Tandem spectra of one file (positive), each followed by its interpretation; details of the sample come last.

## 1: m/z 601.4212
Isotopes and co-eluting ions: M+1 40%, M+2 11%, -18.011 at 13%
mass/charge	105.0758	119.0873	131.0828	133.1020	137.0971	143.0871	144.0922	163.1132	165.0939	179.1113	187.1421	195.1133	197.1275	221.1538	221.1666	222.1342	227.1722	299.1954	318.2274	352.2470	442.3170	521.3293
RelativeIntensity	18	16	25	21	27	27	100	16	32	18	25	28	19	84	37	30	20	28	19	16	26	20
Best ion formula, uncertain: C40H57O4+. A better scan would help confirm this. Some main peaks are unassigned, so the spectrum may be mixed. RT = 3.1 min Collision energy 20.

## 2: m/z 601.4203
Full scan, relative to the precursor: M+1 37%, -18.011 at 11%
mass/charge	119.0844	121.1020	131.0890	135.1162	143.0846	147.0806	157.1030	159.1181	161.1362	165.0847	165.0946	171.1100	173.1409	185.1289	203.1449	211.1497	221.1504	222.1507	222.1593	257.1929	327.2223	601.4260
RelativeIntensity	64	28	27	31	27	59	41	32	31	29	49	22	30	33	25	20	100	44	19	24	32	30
The ion is C40H57O4+. A better scan would help confirm this. Some main peaks are unassigned, so the spectrum may be mixed. RT = 3.1 min Collision energy 20.

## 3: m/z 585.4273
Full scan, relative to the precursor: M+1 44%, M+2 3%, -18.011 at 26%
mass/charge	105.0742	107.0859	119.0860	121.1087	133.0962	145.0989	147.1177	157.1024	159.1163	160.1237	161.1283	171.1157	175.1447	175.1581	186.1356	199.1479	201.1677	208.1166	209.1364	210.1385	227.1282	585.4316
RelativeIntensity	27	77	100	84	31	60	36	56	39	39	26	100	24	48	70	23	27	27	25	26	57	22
Best ion formula, uncertain: C40H57O3+. Some main peaks are unassigned, so the spectrum may be mixed. RT = 3.1 min Collision energy 20.

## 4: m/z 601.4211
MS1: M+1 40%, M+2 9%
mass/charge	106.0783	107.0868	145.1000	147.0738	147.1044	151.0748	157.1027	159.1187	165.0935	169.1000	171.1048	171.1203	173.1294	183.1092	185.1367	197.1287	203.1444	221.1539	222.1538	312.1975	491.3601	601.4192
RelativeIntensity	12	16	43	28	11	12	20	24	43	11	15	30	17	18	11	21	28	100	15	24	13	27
The ion is C40H57O4+. A better scan would help confirm this. RT = 3.1 min Collision energy 20.

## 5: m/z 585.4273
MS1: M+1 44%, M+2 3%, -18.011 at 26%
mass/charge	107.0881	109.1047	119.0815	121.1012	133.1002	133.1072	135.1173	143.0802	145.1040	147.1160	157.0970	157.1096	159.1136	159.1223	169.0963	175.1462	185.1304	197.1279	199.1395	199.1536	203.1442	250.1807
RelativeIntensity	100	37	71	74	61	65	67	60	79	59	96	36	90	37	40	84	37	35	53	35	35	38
Best ion formula, uncertain: C40H57O3+. Some main peaks are unassigned, so the spectrum may be mixed. RT = 3.1 min Collision energy 20.

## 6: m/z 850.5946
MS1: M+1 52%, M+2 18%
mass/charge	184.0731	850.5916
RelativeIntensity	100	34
Likely formula C48H84NO9P ([M+H]+, ion C48H85NO9P+). Confidence 0.84. RT = 3.1 min Collision energy 20.

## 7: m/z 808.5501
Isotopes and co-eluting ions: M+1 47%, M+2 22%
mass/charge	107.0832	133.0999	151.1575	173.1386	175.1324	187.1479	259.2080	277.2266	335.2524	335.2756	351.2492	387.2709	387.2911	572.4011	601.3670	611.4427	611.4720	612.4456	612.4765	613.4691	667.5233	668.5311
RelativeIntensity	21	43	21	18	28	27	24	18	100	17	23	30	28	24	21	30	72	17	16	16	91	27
Probably PE 40:6;O, C45H78NO9P, as [M+H]+. A better scan would help confirm this. Confidence 0.78. RT = 3.1 min Collision energy 20.

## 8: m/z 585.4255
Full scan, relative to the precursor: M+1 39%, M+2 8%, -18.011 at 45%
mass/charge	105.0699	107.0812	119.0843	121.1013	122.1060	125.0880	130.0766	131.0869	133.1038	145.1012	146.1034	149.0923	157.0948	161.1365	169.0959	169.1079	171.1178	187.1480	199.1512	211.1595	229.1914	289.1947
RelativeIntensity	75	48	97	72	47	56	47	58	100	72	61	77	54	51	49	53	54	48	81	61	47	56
The ion is C40H57O3+. A better scan would help confirm this. Some main peaks are unassigned, so the spectrum may be mixed. RT = 3.1 min Collision energy 20.

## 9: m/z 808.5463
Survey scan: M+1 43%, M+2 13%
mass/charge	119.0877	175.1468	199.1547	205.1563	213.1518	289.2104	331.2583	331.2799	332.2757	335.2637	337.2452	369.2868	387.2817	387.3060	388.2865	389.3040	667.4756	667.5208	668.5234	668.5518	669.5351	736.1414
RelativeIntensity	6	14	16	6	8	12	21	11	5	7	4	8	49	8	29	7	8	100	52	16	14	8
A weak lead: PE 40:6;O, C45H78NO9P, [M+H]+. This spectrum alone may not be enough to confirm it. Confidence 0.57. RT = 3.1 min Collision energy 20.

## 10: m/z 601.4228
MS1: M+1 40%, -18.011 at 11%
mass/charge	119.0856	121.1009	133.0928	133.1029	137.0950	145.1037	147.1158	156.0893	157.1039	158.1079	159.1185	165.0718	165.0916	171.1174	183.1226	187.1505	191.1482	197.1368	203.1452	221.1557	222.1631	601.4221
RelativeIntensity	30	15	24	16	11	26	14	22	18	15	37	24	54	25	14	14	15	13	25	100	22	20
Best ion formula, uncertain: C40H57O4+. Class: Prenol lipids. Confidence 0.59. RT = 3.1 min Collision energy 20.

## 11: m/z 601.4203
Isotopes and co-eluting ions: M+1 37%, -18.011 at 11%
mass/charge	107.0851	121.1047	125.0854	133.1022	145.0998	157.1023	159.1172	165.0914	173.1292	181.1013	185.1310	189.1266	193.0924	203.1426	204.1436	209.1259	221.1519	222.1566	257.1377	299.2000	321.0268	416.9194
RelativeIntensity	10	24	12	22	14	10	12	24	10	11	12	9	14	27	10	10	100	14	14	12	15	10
The ion is C40H57O4+. A better scan would help confirm this. Confidence 0.96. RT = 3.1 min Collision energy 20.
Ranked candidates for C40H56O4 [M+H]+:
  0.06 capsorubin, CC(C=CC=C(C)C=CC(=O)C1(C)CC(O)CC1(C)C)=CC=CC=C(C)C=CC=C(C)C=CC(=O)C1(C)CC(O)CC1(C)C
  0.03 Nostoxanthin, CC(C=CC=C(C)C=CC1=C(C)CC(O)C(O)C1(C)C)=CC=CC=C(C)C=CC=C(C)C=CC1=C(C)CC(O)C(O)C1(C)C
  0.03 luteoxanthin, CC(C=CC=C(C)C=CC12OC1(C)CC(O)CC2(C)C)=CC=CC=C(C)C=CC=C(C)C1C=C2C(C)(C)CC(O)CC2(C)O1
  0.88 not listed

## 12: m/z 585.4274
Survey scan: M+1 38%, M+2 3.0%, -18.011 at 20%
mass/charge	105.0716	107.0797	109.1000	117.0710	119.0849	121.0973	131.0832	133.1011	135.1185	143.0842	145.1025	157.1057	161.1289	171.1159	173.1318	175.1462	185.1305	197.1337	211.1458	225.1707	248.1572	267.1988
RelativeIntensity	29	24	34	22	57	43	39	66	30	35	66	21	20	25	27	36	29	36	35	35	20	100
Best ion formula, uncertain: C40H57O3+. Class: Prenol lipids. Confidence 0.83. RT = 3.1 min Collision energy 20.
Ranked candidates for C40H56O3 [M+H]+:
  0.09 Antheraxanthin, CC(C=CC=C(C)C=CC1=C(C)CC(O)CC1(C)C)=CC=CC=C(C)C=CC=C(C)C=CC12OC1(C)CC(O)CC2(C)C
  0.03 CC(C=CC=C(C)C=CC12OC1(C)CC(O)CC2(C)C)=CC=CC=C(C)C=CC=C(C)C1C=C2C(C)(C)CCCC2(C)O1
  0.88 not listed

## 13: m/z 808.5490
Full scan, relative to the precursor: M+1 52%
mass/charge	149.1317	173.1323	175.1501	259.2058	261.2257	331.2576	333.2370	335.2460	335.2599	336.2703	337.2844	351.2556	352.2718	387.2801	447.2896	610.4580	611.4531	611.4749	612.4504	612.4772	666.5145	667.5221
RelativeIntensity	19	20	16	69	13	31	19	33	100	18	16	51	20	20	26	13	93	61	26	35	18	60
Probably PE 40:6;O, C45H78NO9P, as [M+H]+. A better scan would help confirm this. Confidence 0.78. RT = 3.2 min Collision energy 20.

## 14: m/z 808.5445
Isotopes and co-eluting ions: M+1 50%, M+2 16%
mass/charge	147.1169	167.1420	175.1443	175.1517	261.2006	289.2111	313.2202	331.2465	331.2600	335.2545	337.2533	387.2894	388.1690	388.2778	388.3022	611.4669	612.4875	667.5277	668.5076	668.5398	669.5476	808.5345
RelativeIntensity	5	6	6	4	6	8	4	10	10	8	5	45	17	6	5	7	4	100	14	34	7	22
Mass differences fit C2H8NO4P to 667.5277. Best ion formula, uncertain: C45H79NO9P+. RT = 3.1 min Collision energy 20.

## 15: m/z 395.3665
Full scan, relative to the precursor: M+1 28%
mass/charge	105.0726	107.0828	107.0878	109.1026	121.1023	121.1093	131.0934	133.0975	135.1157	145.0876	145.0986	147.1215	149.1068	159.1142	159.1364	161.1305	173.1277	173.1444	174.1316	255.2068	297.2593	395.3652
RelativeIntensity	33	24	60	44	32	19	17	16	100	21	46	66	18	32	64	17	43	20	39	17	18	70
Best ion formula, uncertain: C29H47+. Some main peaks are unassigned, so the spectrum may be mixed. RT = 3.2 min Collision energy 20.

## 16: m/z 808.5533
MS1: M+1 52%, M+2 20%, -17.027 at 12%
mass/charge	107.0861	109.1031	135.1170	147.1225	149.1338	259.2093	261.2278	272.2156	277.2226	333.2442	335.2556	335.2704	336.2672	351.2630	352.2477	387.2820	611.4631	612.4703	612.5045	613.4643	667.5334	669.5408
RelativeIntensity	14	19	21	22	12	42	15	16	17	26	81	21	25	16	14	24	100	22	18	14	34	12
Mass differences fit C2H8NO4P to 667.5334. A weak lead: PE 40:6;O, C45H78NO9P, [M+H]+. A better scan would help confirm this. Confidence 0.68. RT = 3.2 min Collision energy 20.

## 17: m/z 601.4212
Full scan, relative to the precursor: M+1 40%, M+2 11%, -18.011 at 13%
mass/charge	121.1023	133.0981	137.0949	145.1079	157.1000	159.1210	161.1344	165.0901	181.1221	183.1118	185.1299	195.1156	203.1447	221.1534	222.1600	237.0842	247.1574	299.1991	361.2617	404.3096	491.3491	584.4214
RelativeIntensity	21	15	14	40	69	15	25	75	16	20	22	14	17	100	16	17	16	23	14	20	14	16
The ion is C40H57O4+. A better scan would help confirm this. Confidence 0.97. RT = 3.1 min Collision energy 20.

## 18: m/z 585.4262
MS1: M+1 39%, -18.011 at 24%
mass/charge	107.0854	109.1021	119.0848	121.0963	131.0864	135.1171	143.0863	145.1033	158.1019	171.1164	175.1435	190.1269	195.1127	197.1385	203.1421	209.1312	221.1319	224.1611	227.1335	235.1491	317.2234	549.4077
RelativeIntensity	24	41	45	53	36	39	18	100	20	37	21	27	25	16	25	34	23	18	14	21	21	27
Mass differences fit 2 H2O to 549.4077. Best ion formula, uncertain: C40H57O3+. Confidence 0.60. RT = 3.1 min Collision energy 20.
Ranked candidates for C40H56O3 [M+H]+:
  0.10 Antheraxanthin, CC(C=CC=C(C)C=CC1=C(C)CC(O)CC1(C)C)=CC=CC=C(C)C=CC=C(C)C=CC12OC1(C)CC(O)CC2(C)C
  0.04 Lutein 5,6-epoxide, CC(C=CC=C(C)C=CC1C(C)=CC(O)CC1(C)C)=CC=CC=C(C)C=CC=C(C)C=CC12OC1(C)CC(O)CC2(C)C
  0.86 not listed

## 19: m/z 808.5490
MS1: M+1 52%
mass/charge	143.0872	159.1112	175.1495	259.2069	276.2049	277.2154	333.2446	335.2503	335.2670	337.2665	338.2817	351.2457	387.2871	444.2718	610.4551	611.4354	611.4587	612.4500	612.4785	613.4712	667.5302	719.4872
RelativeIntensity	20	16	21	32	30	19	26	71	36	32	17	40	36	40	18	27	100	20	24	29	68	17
Mass differences fit C2H8NO4P to 667.5302. Best ion formula, uncertain: C45H79NO9P+. A better scan would help confirm this. Confidence 0.73. RT = 3.2 min Collision energy 20.

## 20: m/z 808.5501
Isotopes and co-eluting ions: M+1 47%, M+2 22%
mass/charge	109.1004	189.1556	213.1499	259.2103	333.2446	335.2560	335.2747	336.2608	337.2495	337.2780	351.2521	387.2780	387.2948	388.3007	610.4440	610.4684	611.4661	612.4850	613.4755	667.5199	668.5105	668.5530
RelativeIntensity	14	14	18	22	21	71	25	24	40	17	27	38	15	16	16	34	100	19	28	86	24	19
Best ion formula, uncertain: C45H79NO9P+. A better scan would help confirm this. Confidence 0.73. RT = 3.1 min Collision energy 20.

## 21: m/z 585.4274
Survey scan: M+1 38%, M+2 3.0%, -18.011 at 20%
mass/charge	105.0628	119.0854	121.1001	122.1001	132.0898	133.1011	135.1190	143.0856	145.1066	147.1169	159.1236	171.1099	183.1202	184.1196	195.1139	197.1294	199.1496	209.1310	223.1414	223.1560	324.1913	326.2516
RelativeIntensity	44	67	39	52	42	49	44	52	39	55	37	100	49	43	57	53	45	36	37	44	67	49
The ion is C40H57O3+. A better scan would help confirm this. Some main peaks are unassigned, so the spectrum may be mixed. RT = 3.1 min Collision energy 20.

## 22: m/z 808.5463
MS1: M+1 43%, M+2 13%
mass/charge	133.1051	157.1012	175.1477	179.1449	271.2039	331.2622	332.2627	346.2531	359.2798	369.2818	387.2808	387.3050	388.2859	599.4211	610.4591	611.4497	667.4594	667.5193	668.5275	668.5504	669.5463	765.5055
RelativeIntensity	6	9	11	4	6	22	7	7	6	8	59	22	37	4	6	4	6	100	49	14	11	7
A weak lead: PE 40:6;O, C45H78NO9P, [M+H]+. This spectrum alone may not be enough to confirm it. Confidence 0.54. RT = 3.1 min Collision energy 20.

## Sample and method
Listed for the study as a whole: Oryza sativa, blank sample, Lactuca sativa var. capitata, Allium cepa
MS platform: Waters Xevo G2 Q-Tof
Sample: organism: Stevia rebaudiana; tissue: leaf, stem; growth med: soil (promix and vermiculite)
Data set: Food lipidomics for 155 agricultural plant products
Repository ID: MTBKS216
